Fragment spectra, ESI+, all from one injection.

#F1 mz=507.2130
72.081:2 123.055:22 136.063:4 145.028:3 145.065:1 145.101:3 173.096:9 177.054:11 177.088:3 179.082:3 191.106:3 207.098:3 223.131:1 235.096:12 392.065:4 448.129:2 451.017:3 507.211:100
Small ions: 145.101 C11H13+, 123.055 C6H7N2O+, 72.081 C4H10N+. No confident formula. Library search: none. RT = 4.5 min

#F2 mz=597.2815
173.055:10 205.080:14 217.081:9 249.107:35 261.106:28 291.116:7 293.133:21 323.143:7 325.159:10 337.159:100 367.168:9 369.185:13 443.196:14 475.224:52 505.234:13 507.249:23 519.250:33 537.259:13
Losses from the precursor: C2H4O2 to 537.259. Small ions: 173.055 C6H9N2O4+. No confident formula. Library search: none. RT = 3.7 min

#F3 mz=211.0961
57.034:3 57.070:100[C4H9+] 70.065:6 85.065:16[C5H9O+] 86.096:6 107.085:4[C8H11+] 128.034:14 140.034:10 151.073:3 156.065:6 156.081:4 159.029:15 163.072:4 168.067:4 170.081:30 193.085:3 194.081:6 211.096:10[C11H15O4+ (precursor)]
Tentative composition C11H15O4+. Estimated probability 0.59. RT = 3.8 min

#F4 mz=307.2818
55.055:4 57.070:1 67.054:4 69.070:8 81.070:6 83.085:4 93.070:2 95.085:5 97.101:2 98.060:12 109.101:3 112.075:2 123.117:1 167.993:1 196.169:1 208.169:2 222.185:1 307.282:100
Small ions: 98.060 C5H8NO+, 97.101 C7H13+, 95.085 C7H11+, 93.070 C7H9+, 83.085 C6H11+, 81.070 C6H9+, 69.070 C5H9+, 67.054 C5H7+, 57.070 C4H9+, 55.055 C4H7+. No confident formula. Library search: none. RT = 12.0 min

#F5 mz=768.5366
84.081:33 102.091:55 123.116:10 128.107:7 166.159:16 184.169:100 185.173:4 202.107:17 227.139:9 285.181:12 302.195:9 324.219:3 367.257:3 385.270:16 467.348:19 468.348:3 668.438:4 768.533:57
Small ions: 166.159 C11H20N+, 128.107 C7H14NO+, 123.116 C9H15+, 102.091 C5H12NO+, 84.081 C5H10N+. No confident formula. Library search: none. RT = 2.5 min

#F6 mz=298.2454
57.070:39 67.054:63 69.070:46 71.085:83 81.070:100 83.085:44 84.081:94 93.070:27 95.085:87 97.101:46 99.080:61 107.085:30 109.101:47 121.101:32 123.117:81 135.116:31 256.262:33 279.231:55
Small ions: 97.101 C7H13+, 95.085 C7H11+, 93.070 C7H9+, 84.081 C5H10N+, 83.085 C6H11+, 81.070 C6H9+, 71.085 C5H11+, 69.070 C5H9+, 67.054 C5H7+, 57.070 C4H9+. No confident formula. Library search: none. RT = 2.3 min

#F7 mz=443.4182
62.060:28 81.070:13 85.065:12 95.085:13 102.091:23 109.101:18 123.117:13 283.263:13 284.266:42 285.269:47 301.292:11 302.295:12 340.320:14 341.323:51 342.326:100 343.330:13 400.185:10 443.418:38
Small ions: 123.117 C9H15+, 109.101 C8H13+, 102.091 C5H12NO+, 95.085 C7H11+, 85.065 C5H9O+, 81.070 C6H9+, 62.060 C2H8NO+. No confident formula. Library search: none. RT = 7.3 min

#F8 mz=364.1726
93.070:2[C7H9+] 95.085:2[C7H11+] 106.065:3[C7H8N+] 109.101:2[C8H13+] 121.101:2[C9H13+] 143.085:3[C11H11+] 145.101:2[C11H13+] 162.127:17[C11H16N+] 163.072:3[C8H12NaO2+] 177.088:3[C9H14NaO2+] 198.112:5[C10H16NO3+] 207.099:2[C10H16NaO3+] 244.130:3[C13H19NNaO2+] 304.151:25[C15H23NNaO4+ (C2H4O2 lost)] 305.155:2 329.210:2 347.222:2 364.172:100[C17H27NNaO6+ (precursor)]
Tentative composition C17H27NNaO6+. Estimated probability 0.82. RT = 5.1 min

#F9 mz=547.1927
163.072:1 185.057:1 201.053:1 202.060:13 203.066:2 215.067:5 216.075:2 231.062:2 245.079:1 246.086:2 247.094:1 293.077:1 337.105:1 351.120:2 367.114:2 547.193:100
No confident formula. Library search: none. RT = 3.6 min

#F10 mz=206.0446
125.096:22 133.065:20 135.044:57[C8H7O2+ (C2HNO2 lost)] 141.978:12 145.065:12 147.044:7[C9H7O2+ (CHNO2 lost)] 147.080:11 159.080:7 160.075:9 161.096:17 171.080:7 177.089:6 178.085:7 187.089:7 188.034:84[C10H6NO3+ (H2O lost)] 188.069:16 189.089:10 206.044:100[C10H8NO4+ (precursor)]
Tentative composition C10H8NO4+. May be an in-source fragment. Estimated probability 0.64. RT = 3.0 min

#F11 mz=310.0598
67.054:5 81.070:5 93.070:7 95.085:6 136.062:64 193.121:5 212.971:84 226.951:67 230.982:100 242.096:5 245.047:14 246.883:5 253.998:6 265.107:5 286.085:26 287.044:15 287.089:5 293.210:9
Reads as inorganic or metal-containing ion. Estimated probability 0.80. RT = 0.8 min

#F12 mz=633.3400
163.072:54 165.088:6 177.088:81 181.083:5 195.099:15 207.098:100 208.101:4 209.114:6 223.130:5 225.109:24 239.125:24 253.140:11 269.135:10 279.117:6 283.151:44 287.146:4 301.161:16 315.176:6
Candidate ion formulas, none certain: C36H50NaO8+ (score 0.09, explains 93%). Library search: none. RT = 4.5 min

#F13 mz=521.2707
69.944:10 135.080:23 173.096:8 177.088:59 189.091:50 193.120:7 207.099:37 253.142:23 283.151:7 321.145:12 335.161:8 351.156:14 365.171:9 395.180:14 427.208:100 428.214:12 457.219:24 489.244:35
Losses from the precursor: CH4O to 489.244. Small ions: 135.080 C9H11O+. No confident formula. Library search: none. RT = 5.7 min

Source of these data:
MS platform: Q Exactive
Preparation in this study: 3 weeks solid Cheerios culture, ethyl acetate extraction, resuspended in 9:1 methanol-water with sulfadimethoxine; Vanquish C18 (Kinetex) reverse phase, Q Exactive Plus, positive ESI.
This injection: material: fungal culture extract; time: 3 weeks; extract: ethyl acetate; method: C18 reverse phase, positive ESI, Q Exactive; run type: medium control
Project: Chemical and Genetic Fungal Diversity
